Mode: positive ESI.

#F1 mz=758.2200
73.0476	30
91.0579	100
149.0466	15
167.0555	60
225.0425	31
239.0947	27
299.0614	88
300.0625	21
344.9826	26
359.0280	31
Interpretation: Reads as siloxane background ion. (p = 0.95). RT = 715 s

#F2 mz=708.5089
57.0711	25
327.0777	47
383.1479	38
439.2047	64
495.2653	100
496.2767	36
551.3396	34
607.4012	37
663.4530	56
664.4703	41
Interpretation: Mass differences fit C2H7N to 663.4530. By mass alone: 57.0711 C4H9+. RT = 715 s

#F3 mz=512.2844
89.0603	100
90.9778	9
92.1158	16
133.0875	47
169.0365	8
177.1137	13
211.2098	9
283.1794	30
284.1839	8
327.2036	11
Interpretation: Tentative formulas, best first: C26H42NO9+ 0.36; C24H43NNaO9+ 0.12. By mass alone: 89.0603 C4H9O2+. RT = 714 s

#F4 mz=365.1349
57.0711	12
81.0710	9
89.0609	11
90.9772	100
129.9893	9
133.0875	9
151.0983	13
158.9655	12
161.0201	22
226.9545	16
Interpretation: By mass alone: 89.0609 C4H9O2+, 81.0710 C6H9+, 57.0711 C4H9+. RT = 716 s

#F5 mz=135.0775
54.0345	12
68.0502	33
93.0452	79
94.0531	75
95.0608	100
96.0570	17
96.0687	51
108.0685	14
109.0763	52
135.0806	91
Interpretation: By mass alone: 68.0502 C4H6N+. RT = 721 s

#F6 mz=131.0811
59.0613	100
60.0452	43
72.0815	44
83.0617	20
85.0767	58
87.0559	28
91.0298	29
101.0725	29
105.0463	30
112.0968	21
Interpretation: Ion C5H11N2O2+, likely [M+H]+ of C5H10N2O2; structure open. (p = 0.86). RT = 722 s.
Peaks: 59.0613 = C2H7N2+ (C3H4O2 lost); 60.0452 = C2H6NO+ (C3H5NO lost); 72.0815 = C4H10N+ (CHNO2 lost); 83.0617 = C4H7N2+ (CH4O2 lost); 85.0767 = C4H9N2+ (CH2O2 lost); 87.0559 = C3H7N2O+ (C2H4O lost); 101.0725 = C4H9N2O+ (CH2O lost)

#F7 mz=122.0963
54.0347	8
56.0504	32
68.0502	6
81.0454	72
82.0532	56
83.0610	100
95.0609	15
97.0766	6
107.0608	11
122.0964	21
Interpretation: Ion C8H12N+, likely [M+H]+ of C8H11N; structure open. Much of the strong signal is not assigned to this ion. RT = 720 s

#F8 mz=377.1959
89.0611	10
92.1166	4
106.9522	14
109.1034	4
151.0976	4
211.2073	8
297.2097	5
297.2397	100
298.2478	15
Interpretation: Ion C16H34NaO6S+, likely [M+Na]+ of C16H34O6S; structure open. (p = 0.75). RT = 718 s.
Chance of each structure for C16H34O6S [M+Na]+: 2-(2-dodecoxyethoxy)ethyl hydrogen sulfate, CCCCCCCCCCCCOCCOCCOS(=O)(=O)O: 0.45; something else: 0.55
Peaks: 89.0611 = C4H9O2+; 211.2073 = C14H27O+ (C2H7NaO5S lost); 297.2397 = C16H34NaO3+ (SO3 lost)

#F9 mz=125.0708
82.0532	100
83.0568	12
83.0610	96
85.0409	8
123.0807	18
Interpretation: Ion C6H9N2O+, likely [M+H]+ of C6H8N2O; structure open. (p = 0.80). RT = 723 s.
Chance of each structure for C6H8N2O [M+H]+: 2-Methoxy-6-methylpyrazine, COc1cncc(C)n1: 0.14; 2-(2H-pyrazin-1-yl)acetaldehyde, O=CCN1C=CN=CC1: 0.06; 1-(1,4-dihydropyrazin-2-yl)ethanone, CC(=O)C1=CNC=CN1: 0.05; something else: 0.75
Peaks: 83.0610 = C4H7N2+ (C2H2O lost); 85.0409 = C3H5N2O+ (C3H4 lost)

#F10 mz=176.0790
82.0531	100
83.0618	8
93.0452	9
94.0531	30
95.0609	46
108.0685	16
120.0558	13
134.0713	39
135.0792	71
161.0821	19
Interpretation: By mass alone: 95.0609 C5H7N2+, 83.0618 C4H7N2+. RT = 729 s

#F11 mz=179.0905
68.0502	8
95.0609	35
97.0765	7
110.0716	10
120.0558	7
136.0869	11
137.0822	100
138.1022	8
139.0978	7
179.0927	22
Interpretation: Ion C8H11N4O+, likely [M+H]+ of C8H10N4O; structure open. (p = 0.85). RT = 721 s.
Peaks: 68.0502 = C4H6N+ (C4H5N3O lost); 95.0609 = C5H7N2+ (C3H4N2O lost); 97.0765 = C5H9N2+ (C3H2N2O lost); 110.0716 = C5H8N3+ (C3H3NO lost); 120.0558 = C6H6N3+ (C2H5NO lost); 136.0869 = C7H10N3+ (HNCO lost); 137.0822 = C6H9N4+ (C2H2O lost); 179.0927 = C8H11N4O+ (precursor)

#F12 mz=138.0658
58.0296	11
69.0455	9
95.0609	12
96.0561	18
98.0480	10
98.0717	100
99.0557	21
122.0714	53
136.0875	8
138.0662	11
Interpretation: Best ion formula, uncertain: C6H8N3O+. (p = 0.90). RT = 723 s.
Peaks: 58.0296 = C2H4NO+ (C4H4N2 lost); 69.0455 = C3H5N2+ (C3H3NO lost); 95.0609 = C5H7N2+ (HNCO lost); 96.0561 = C4H6N3+ (C2H2O lost); 99.0557 = C4H7N2O+ (C2HN lost); 138.0662 = C6H8N3O+ (precursor)

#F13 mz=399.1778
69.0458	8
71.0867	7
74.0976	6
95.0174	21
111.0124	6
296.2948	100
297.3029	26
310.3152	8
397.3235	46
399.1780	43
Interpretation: By mass alone: 74.0976 C4H12N+, 71.0867 C5H11+, 69.0458 C3H5N2+. RT = 717 s

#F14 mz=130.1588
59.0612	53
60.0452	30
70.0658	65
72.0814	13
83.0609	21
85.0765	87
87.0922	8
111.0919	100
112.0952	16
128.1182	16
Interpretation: Best ion formula, uncertain: C8H20N+. Much of the strong signal is not assigned to this ion. RT = 721 s

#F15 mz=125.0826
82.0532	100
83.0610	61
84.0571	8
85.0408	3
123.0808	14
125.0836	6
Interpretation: Ion C5H9N4+, likely [M+H]+ of C5H8N4; structure open. (p = 0.80). RT = 724 s.
Peaks: 83.0610 = C4H7N2+ (CH2N2 lost)

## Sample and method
Source given for the study: Law enforcement seizures, Powder
Extract: methanol
Material: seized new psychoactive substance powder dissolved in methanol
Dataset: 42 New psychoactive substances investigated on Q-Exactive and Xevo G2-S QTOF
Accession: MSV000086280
